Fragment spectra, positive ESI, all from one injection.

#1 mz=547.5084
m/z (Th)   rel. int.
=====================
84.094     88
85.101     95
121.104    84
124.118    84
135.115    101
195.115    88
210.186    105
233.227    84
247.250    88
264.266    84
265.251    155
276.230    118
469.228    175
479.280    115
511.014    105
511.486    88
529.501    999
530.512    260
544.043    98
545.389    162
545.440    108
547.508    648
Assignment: Ion formula C36H67O3+; adduct and structure open. Observed at 574 s.

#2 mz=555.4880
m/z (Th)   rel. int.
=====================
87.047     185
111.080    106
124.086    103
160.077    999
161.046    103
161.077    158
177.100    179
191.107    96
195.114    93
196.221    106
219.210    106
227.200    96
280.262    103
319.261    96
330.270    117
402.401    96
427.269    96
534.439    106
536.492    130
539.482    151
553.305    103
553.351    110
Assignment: Best ion formula, uncertain: C36H63N2O2+. This scan alone may not settle the call. Observed at 577 s.

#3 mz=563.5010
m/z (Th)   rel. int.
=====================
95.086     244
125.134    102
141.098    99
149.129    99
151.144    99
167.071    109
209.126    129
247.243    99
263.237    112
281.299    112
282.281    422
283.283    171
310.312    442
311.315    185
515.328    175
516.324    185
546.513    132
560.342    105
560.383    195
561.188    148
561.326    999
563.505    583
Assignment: Small ions: 167.071 C9H11O3+, 149.129 C6H17N2O2+, 95.086 C7H11+. Observed at 582 s.

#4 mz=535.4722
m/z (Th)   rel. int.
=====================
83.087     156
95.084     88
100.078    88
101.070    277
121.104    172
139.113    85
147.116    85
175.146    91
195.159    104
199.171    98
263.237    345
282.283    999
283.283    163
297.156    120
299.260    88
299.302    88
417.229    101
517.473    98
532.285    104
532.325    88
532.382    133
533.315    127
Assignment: Best ion formula, uncertain: C34H63O4+. Some main peaks are unassigned, so the spectrum may be mixed. Observed at 586 s.

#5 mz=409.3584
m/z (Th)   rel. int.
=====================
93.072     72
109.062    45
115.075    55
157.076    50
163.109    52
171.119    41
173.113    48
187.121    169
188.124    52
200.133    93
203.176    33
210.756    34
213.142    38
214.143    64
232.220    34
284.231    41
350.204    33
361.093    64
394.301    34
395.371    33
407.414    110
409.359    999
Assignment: Small ions: 157.076 C10H9N2+, 115.075 C6H11O2+. Observed at 592 s.

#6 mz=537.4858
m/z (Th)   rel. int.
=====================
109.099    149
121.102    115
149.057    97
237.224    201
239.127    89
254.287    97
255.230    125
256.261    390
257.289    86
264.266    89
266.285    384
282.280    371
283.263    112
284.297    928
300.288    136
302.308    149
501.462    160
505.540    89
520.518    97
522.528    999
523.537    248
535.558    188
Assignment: Ion formula C34H65O4+; adduct and structure open. This scan alone may not settle the call. Some main peaks are unassigned, so the spectrum may be mixed. Observed at 612 s.

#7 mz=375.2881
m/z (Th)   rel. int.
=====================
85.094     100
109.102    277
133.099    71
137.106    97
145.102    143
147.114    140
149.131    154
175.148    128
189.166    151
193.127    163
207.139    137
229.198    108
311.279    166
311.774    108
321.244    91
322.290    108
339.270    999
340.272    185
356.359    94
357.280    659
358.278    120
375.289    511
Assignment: Ion formula C24H39O3+; adduct and structure open. This scan alone may not settle the call. Observed at 616 s.

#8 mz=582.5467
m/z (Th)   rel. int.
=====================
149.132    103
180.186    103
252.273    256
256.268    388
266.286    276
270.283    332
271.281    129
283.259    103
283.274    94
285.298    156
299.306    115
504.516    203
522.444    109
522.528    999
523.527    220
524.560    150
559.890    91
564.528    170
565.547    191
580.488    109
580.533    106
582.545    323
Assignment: Best ion formula, uncertain: C36H72NO4+. This scan alone may not settle the call. Observed at 626 s.

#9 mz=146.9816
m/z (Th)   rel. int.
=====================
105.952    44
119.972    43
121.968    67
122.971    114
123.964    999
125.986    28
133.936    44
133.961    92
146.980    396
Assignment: Likely inorganic or metal-containing ion. Estimated probability 0.80. Observed at 630 s.

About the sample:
Source: Homo sapiens
Instrument: maXis
Study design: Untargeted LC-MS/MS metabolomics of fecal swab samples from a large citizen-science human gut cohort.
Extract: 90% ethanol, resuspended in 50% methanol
Clinical group: unhealthy (not otherwise specified)
Material: feces
Title: AmericanGut3K dataset
Keywords: Fecal
Accession: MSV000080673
